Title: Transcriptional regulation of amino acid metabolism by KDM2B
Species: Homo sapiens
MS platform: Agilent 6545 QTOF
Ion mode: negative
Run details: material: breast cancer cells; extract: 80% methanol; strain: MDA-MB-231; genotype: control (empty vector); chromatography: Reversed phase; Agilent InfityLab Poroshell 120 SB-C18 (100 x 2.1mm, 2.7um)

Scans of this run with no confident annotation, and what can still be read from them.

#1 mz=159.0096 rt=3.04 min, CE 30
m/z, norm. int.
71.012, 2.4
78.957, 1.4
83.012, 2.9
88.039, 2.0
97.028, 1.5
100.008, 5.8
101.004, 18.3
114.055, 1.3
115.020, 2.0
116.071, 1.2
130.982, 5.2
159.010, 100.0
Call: Unassigned.

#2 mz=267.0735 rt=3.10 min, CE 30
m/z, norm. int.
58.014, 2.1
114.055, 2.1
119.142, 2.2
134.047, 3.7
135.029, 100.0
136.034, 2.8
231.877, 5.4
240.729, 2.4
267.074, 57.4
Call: Formula candidates: C10H11N4O5- (52% of fragment height). The first would be C10H12N4O5 as [M-H]-. Losses from the precursor: C5H8O4 to 135.029.

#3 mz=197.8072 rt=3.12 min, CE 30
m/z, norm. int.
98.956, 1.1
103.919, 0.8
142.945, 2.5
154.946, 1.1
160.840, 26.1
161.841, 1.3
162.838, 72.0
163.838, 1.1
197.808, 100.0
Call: Likely inorganic or metal-containing ion. Estimated probability 0.80.

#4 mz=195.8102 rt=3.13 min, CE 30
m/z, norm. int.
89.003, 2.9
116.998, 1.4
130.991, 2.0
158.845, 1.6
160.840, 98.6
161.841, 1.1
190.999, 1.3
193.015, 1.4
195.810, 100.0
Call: Likely inorganic or metal-containing ion. Estimated probability 0.80.

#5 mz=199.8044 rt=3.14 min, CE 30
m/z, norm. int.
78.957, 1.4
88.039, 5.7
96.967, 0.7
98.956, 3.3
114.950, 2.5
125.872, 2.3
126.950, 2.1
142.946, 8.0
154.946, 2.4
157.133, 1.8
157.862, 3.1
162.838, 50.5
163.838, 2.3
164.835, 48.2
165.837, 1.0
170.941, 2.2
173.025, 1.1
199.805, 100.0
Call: Likely inorganic or metal-containing ion. Estimated probability 0.80.

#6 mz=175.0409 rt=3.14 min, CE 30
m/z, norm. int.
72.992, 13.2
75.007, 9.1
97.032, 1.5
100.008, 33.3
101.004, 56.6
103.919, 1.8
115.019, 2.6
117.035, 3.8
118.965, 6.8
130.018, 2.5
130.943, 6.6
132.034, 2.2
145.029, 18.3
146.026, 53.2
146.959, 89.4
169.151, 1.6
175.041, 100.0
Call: Losses from the precursor: CH2O to 145.029, C2H5NO2 to 100.008.

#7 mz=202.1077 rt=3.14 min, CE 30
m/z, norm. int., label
77.887, 3.6, 
88.039, 83.0, C3H6NO2-
100.078, 3.6, 
101.004, 10.5, 
127.870, 6.1, 
130.086, 25.0, C6H12NO2-
132.061, 3.7, 
140.106, 6.0, C8H14NO-
156.101, 9.9, C8H14NO2-
157.133, 28.1, 
158.118, 79.1, C8H16NO2-
159.121, 4.5, 
159.860, 9.7, 
164.835, 92.6, 
166.832, 24.7, 
202.108, 100.0, precursor
Call: Composition C9H16NO4-; not identified further. Class: Carboxylic acids and derivatives. Estimated probability 0.91.

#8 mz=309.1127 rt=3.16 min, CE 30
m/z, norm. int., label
72.078, 3.9, 
124.006, 100.0, C2H6NO3S-
195.043, 35.4, C5H11N2O4S-
258.203, 2.3, 
299.291, 2.5, 
309.112, 19.6, precursor
Call: Tentative composition C11H21N2O6S-. Estimated probability 0.84.

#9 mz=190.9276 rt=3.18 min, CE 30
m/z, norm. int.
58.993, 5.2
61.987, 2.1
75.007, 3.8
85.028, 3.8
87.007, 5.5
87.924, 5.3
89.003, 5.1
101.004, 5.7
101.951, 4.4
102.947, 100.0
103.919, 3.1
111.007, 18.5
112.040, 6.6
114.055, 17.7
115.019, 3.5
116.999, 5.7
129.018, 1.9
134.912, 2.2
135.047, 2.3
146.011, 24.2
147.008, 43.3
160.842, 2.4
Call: Likely inorganic or metal-containing ion. A better scan would help confirm this. Estimated probability 0.78.

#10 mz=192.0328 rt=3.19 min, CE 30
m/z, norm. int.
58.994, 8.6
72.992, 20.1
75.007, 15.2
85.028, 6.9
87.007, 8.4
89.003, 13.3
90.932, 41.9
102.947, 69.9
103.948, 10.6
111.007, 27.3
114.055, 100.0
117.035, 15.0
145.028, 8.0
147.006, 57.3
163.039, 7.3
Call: Composition C6H10NO4S-; not identified further. A better scan would help confirm this. Much of the strong signal is not assigned to this ion.

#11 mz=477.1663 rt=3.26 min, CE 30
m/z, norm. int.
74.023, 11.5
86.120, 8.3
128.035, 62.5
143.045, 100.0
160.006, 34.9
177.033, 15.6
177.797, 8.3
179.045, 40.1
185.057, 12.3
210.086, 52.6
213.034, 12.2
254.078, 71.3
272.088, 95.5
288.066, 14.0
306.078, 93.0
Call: No confident match or formula.

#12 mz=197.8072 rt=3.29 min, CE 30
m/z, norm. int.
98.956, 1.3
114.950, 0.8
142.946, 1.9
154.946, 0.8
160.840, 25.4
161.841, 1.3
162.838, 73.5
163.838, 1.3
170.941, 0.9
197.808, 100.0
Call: Likely inorganic or metal-containing ion. Estimated probability 0.80.

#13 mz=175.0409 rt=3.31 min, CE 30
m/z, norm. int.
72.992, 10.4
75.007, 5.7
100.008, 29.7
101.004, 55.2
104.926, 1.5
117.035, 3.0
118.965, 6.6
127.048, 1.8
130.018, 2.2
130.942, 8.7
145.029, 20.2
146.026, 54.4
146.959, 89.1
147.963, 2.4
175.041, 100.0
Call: Losses from the precursor: CH2O to 145.029, C2H5NO2 to 100.008.

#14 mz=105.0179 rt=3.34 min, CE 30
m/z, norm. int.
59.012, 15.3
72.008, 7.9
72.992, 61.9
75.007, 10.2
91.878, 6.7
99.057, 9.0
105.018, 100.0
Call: Losses from the precursor: CH2O to 75.007, CH4O to 72.992, CH2O2 to 59.012.

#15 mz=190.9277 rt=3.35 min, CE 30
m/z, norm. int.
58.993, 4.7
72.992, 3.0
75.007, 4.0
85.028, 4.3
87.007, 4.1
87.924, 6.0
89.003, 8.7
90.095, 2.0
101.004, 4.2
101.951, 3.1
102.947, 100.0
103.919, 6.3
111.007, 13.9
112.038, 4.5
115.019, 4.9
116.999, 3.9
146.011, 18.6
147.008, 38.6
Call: Likely inorganic or metal-containing ion. A better scan would help confirm this. Estimated probability 0.78.
